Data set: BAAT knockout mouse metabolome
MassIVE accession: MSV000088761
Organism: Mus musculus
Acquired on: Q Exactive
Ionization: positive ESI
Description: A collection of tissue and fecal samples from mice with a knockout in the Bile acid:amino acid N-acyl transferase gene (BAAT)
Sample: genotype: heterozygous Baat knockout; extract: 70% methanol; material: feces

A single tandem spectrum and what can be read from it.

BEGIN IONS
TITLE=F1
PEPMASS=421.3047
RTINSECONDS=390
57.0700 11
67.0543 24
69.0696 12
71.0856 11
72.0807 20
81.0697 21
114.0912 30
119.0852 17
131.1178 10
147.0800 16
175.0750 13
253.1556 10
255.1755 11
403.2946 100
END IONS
C24H41N2O4+; most likely C24H40N2O4 as [M+H]+. No structure assigned. A better scan would help confirm this. Confidence 0.74.
Peak formulas, by exact mass: 57.0700 C4H9+; 67.0543 C5H7+; 69.0696 C5H9+; 71.0856 C5H11+; 72.0807 C4H10N+; 81.0697 C6H9+; 114.0912 C6H12NO+; 119.0852 C9H11+; 131.1178 C6H15N2O+; 147.0800 C10H11O+; 175.0750 C11H11O2+; 403.2946 C24H39N2O3+ (loss of H2O)
